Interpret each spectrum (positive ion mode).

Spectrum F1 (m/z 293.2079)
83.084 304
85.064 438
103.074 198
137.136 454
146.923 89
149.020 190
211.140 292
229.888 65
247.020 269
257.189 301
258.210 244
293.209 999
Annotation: Ion formula probably C16H30NaO3+. This ion alone may not settle the call. It comes off at 976 s.

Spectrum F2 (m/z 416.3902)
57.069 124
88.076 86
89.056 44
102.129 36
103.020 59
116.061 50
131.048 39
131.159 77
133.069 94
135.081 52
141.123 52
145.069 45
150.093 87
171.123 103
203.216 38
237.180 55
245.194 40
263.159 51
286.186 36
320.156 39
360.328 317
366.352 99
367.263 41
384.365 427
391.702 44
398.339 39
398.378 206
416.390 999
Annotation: Tentative formulas, best first: C25H54NOS+ (score 0.08, explains 49%). Precursor loses H2O to 398.378, C4H8 to 360.328. It comes off at 989 s.

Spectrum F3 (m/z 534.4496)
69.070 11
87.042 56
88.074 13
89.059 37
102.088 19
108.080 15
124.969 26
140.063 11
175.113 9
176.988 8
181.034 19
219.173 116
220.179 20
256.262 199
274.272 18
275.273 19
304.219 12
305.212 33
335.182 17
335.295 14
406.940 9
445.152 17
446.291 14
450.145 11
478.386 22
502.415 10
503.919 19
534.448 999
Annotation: Ion formula probably C33H60NO4+. It comes off at 974 s.
Peak formulas, by exact mass: 69.070 = C5H9+; 88.074 = C4H10NO+; 108.080 = C7H10N+; 219.173 = C15H23O+; 256.262 = C16H34NO+; 274.272 = C16H36NO2+; 275.273 = C20H35+; 478.386 = C29H52NO4+ loss of C4H8; 534.448 = C33H60NO4+ precursor

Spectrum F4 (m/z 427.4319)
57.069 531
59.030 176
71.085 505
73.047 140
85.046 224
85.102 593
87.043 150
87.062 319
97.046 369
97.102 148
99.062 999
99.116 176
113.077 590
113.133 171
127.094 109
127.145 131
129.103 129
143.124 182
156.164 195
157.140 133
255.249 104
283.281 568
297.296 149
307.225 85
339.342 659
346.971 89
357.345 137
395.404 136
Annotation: Precursor loses CH4O to 395.404. It comes off at 984 s.

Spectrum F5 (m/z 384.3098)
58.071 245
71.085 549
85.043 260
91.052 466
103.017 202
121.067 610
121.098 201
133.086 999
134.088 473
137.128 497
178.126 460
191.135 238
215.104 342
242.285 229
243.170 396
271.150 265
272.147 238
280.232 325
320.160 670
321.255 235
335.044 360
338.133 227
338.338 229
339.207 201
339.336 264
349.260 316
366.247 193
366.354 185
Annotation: Ion formula probably C22H42NO4+. Much of the strong signal is not assigned to this ion. It comes off at 987 s.

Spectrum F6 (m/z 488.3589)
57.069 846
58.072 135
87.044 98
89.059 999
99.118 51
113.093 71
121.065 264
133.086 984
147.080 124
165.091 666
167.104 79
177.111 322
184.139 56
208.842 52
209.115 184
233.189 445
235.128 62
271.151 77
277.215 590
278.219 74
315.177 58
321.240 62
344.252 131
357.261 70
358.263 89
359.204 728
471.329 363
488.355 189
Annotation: [M+NH4]+ of C26H46O7, probably CC(C)(C)CC(C)(C)c1ccc(OCCOCCOCCOCCOCCOCCO)cc1. It comes off at 992 s.
Peak formulas, by exact mass: 57.069 = C4H9+ (piece *C(C)(C)C); 87.044 = C4H7O2+; 121.065 = C8H9O+; 147.080 = C10H11O+; 165.091 = C10H13O2+; 209.115 = C12H17O3+; 233.189 = C16H25O+ (piece *CCOc1ccc(C(C)(C)CC(C)(C)C)cc1); 271.151 = C14H23O5+; 315.177 = C16H27O6+ loss of C10H23NO; 357.261 = C20H37O5+ loss of C6H13NO2; 359.204 = C18H31O7+ (piece *c1ccc(OCCOCCOCCOCCOCCOCCO)cc1); 471.329 = C26H47O7+ loss of NH3; 488.355 = C26H50NO7+ precursor
Candidates for C26H46O7 [M+NH4]+, with the chance of each: 77% CC(C)(C)CC(C)(C)c1ccc(OCCOCCOCCOCCOCCOCCO)cc1; 23% other

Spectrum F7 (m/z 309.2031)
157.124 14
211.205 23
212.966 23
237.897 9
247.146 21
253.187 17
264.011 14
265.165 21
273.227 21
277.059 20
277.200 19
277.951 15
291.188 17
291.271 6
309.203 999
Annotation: Ion formula probably C16H30NaO4+. This ion alone may not settle the call. It comes off at 973 s.

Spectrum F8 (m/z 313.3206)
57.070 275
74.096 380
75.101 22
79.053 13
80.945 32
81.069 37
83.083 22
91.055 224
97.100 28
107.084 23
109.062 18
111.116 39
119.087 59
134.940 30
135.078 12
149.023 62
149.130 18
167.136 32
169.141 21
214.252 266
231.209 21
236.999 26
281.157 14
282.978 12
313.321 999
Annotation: Tentative formulas, best first: C19H41N2O+ (score 0.55, explains 45%). If right, neutral C19H40N2O, [M+H]+. Assuming C19H41N2O+: fragments: 214.252 C14H32N+, 111.116 C8H15+, 97.100 C7H13+, 81.069 C6H9+, 74.096 C4H12N+, 57.070 C4H9+. It comes off at 979 s.

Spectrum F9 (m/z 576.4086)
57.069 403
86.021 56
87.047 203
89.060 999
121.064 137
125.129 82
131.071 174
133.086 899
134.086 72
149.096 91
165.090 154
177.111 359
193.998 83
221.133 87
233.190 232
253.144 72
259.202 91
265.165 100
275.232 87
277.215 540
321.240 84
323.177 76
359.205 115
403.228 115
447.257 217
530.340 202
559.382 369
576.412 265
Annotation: Tentatively Anapoe-X-114, CC(C)(C)CC(C)(C)c1ccc(OCCOCCOCCOCCOCCOCCOCCOCCO)cc1 (C30H54O9, [M+NH4]+). It comes off at 995 s.
Peak formulas, by exact mass: 57.069 = C4H9+; 89.060 = C4H9O2+; 121.064 = C8H9O+; 133.086 = C6H13O3+; 165.090 = C10H13O2+; 177.111 = C8H17O4+; 233.190 = C16H25O+; 265.165 = C12H25O6+; 277.215 = C18H29O2+; 359.205 = C18H31O7+; 447.257 = C22H39O9+ loss of C8H19N; 530.340 = C28H50O9+•; 559.382 = C30H55O9+ loss of NH3; 576.412 = C30H58NO9+ precursor
Candidates for C30H54O9 [M+NH4]+, with the chance of each: 52% Anapoe-X-114, CC(C)(C)CC(C)(C)c1ccc(OCCOCCOCCOCCOCCOCCOCCOCCO)cc1; 11% CCCCCCCCc1ccc(OCCOCCOCCOCCOCCOCCOCCOCCO)cc1; 37% other

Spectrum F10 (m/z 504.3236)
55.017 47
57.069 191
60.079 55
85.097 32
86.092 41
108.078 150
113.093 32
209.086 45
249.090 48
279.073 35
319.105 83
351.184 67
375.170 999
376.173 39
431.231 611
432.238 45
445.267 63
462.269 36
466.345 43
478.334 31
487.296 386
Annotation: C29H47NO4P+; most likely C29H43O4P as [M+NH4]+. No structure assigned. It comes off at 980 s.
Peak formulas, by exact mass: 57.069 = C4H9+; 375.170 = C21H28O4P+ loss of C8H19N; 431.231 = C25H36O4P+ loss of C4H11N; 487.296 = C29H44O4P+ loss of NH3
Candidates for C29H43O4P [M+NH4]+, with the chance of each: 24% CC(C)(C)c1cc2c(c(C(C)(C)C)c1)OP(=O)(O)Oc1c(cc(C(C)(C)C)cc1C(C)(C)C)C2; 20% COP1(=O)Oc2c(cc(C(C)(C)C)cc2C(C)(C)C)-c2cc(C(C)(C)C)cc(C(C)(C)C)c2O1; 56% other

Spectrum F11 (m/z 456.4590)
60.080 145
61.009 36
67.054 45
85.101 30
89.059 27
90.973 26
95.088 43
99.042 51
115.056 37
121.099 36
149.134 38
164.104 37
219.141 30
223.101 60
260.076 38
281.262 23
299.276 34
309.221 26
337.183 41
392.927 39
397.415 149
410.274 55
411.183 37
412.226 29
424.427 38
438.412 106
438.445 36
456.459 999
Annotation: Unassigned. It comes off at 979 s.

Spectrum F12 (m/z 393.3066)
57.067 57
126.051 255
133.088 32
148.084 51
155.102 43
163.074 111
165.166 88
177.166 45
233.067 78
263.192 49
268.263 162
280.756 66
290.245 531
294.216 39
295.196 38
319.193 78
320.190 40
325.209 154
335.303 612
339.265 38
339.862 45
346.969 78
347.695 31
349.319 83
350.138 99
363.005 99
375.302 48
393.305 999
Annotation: [M+Na]+ of C21H42N2O3; a weak lead is Myristamidopropyl betaine, CCCCCCCCCCCCCC(=O)NCCC[N+](C)(C)CC(=O)[O-] or something close to it. A better scan would help confirm this. It comes off at 978 s.
Peak formulas, by exact mass: 126.051 = C4H9NNaO2+; 163.074 = C10H11O2+; 268.263 = C17H34NO+ loss of C4H8NNaO2; 295.196 = C14H28N2NaO3+ loss of C7H14; 349.319 = C20H42N2NaO+ loss of CO2; 393.305 = C21H42N2NaO3+ precursor
Candidates for C21H42N2O3 [M+Na]+, with the chance of each: 69% Myristamidopropyl betaine, CCCCCCCCCCCCCC(=O)NCCC[N+](C)(C)CC(=O)[O-]; 31% other

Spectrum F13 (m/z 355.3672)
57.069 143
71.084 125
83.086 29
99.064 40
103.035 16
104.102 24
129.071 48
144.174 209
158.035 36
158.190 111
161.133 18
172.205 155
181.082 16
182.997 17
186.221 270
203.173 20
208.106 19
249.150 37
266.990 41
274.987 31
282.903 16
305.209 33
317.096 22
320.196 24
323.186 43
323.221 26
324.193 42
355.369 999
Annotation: C22H47N2O+; most likely C22H46N2O as [M+H]+. No structure assigned. It comes off at 978 s.
Peak formulas, by exact mass: 57.069 = C4H9+; 144.174 = C9H22N+; 158.190 = C10H24N+ loss of C12H23NO; 172.205 = C11H26N+ loss of C11H21NO; 186.221 = C12H28N+ loss of C10H19NO; 355.369 = C22H47N2O+ precursor

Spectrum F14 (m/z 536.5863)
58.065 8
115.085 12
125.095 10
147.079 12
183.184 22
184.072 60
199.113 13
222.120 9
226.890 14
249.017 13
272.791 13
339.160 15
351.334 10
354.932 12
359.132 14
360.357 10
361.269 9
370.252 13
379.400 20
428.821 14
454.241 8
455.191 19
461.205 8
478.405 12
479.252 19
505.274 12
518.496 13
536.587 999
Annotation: Not annotated. It comes off at 985 s.

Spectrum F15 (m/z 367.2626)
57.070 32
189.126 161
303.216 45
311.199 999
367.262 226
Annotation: Ion formula probably C25H35O2+. It comes off at 981 s.
Peak formulas, by exact mass: 189.126 = C13H17O+ loss of C12H18O; 311.199 = C21H27O2+ loss of C4H8; 367.262 = C25H35O2+ precursor

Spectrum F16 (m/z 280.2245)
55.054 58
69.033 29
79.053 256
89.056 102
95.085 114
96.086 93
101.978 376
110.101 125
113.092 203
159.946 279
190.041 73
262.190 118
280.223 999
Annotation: Not annotated. It comes off at 990 s.

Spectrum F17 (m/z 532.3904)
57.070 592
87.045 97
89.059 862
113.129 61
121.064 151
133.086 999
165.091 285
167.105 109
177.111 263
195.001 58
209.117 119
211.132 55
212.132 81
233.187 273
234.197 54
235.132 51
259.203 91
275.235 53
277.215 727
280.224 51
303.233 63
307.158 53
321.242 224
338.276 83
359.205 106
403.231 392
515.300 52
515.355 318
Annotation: Unknown. It comes off at 994 s.

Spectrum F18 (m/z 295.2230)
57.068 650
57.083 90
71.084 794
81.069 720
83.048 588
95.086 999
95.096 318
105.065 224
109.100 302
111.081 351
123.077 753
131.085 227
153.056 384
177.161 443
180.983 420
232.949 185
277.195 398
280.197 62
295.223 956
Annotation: Ion formula probably C16H32NaO3+. This ion alone may not settle the call. It comes off at 975 s.
Peak formulas, by exact mass: 71.084 = C5H11+; 81.069 = C6H9+; 83.048 = C5H7O+; 95.086 = C7H11+; 109.100 = C8H13+ loss of C8H19NaO3; 123.077 = C6H12NaO+ loss of C10H20O2; 295.223 = C16H32NaO3+ precursor

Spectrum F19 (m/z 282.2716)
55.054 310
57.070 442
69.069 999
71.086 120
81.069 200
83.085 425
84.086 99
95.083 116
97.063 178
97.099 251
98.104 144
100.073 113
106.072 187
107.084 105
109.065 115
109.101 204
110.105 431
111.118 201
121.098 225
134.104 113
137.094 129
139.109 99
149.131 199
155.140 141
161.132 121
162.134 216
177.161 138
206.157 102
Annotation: Unassigned. It comes off at 974 s.

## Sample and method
Organism: Mus musculus
MS platform: 6545 Q-TOF LC/MS
Preparation in this study: BALF extracted with chloroform-methanol-water (1:3:1); Agilent 6545 Q-TOF, Poroshell 120 SB-C18 reversed-phase column, positive ESI mode, MS1 threshold 1E4, MS2 1E3.
Health: ARDS
Material: bronchoalveolar lavage fluid
Latitude and longitude as deposited: 40.00 N, 83.02 W
Extract: chloroform-methanol-water (1:3:1)
Treatment: ARDS, engineered EVs (IL10)
Project: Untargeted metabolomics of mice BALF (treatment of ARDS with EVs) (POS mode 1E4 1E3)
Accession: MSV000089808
